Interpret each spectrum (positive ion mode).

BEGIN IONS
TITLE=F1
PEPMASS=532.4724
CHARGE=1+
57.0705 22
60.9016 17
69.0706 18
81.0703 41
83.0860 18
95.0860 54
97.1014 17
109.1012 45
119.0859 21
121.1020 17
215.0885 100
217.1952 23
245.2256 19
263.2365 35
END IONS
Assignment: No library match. No formula scored well. Small ions: 121.1020 C9H13+, 119.0859 C9H11+, 109.1012 C8H13+, 97.1014 C7H13+, 95.0860 C7H11+, 83.0860 C6H11+, 81.0703 C6H9+, 69.0706 C5H9+, 57.0705 C4H9+. Retention 4.5 min.

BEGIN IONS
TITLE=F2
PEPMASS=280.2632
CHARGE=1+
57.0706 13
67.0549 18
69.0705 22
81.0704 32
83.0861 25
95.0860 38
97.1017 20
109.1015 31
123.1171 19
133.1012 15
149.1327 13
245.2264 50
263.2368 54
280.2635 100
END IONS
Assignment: Ion formula C18H34NO+; adduct and structure open. Possibly formed in the source. Confidence 1.00. Retention 4.7 min.
Fragment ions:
  57.0706: C4H9+
  67.0549: C5H7+
  69.0705: C5H9+
  81.0704: C6H9+
  83.0861: C6H11+
  95.0860: C7H11+
  97.1017: C7H13+
  109.1015: C8H13+
  123.1171: C9H15+
  133.1012: C10H13+
  149.1327: C11H17+
  245.2264: C18H29+
  280.2635: precursor

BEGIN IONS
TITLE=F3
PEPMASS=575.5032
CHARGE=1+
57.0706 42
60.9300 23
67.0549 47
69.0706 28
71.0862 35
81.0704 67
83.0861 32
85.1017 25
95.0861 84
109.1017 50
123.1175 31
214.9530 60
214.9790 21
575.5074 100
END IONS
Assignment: Ion C37H67O4+, likely [M+H-H2O]+ of C37H68O5; structure open. Confidence 0.72. Retention 4.3 min.
Fragment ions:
  57.0706: C4H9+
  67.0549: C5H7+
  69.0706: C5H9+
  71.0862: C5H11+
  81.0704: C6H9+
  83.0861: C6H11+
  85.1017: C6H13+
  95.0861: C7H11+
  109.1017: C8H13+
  123.1175: C9H15+
  575.5074: precursor

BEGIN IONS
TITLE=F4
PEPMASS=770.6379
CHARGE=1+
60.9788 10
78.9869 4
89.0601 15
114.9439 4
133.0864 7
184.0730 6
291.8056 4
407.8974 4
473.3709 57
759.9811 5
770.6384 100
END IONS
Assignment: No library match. No formula scored well. Small ions: 133.0864 C6H13O3+, 89.0601 C4H9O2+. Retention 4.4 min.

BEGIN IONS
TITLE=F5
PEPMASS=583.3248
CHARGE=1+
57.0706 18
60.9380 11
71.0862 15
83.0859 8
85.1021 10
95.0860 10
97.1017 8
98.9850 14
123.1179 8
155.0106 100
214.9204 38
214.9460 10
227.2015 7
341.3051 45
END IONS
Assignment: A weak lead: LPI 18:0, C27H53O12P, [M+H-H2O]+. Confidence 0.68. Retention 4.0 min.
Fragment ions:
  57.0706: C4H9+
  71.0862: C5H11+
  83.0859: C6H11+
  85.1021: C6H13+
  95.0860: C7H11+
  97.1017: C7H13+
  98.9850: H4O4P+
  123.1179: C9H15+
  155.0106: C3H8O5P+
  227.2015: C14H27O2+
  341.3051: C21H41O3+

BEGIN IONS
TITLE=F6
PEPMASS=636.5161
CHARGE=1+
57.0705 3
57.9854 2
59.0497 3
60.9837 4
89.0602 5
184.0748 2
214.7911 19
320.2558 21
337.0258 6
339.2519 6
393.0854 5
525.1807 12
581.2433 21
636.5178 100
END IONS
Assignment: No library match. No formula scored well. Small ions: 89.0602 C4H9O2+, 59.0497 C3H7O+, 57.0705 C4H9+. Retention 4.4 min.

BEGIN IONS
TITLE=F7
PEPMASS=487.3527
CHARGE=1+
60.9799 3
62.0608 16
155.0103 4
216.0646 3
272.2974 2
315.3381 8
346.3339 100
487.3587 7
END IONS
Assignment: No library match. No formula scored well. Losses from the precursor: C2H8NO4P to 346.3339. Small ions: 62.0608 C2H8NO+. Retention 3.8 min.

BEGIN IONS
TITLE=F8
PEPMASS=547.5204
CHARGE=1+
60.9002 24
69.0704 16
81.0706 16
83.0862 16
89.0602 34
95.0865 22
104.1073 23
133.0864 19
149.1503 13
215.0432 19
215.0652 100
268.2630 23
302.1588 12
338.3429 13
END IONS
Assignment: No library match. No formula scored well. Small ions: 133.0864 C6H13O3+, 104.1073 C5H14NO+, 95.0865 C7H11+, 89.0602 C4H9O2+, 83.0862 C6H11+, 81.0706 C6H9+, 69.0704 C5H9+. Retention 3.9 min.

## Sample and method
Species: Mus musculus
Mass spectrometer: Thermo Q Exactive HF-X Orbitrap
Genotype: wild type
Extract: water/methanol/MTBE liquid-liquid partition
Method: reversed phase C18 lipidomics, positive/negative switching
Strain: C57BL/6J
Material: liver
Run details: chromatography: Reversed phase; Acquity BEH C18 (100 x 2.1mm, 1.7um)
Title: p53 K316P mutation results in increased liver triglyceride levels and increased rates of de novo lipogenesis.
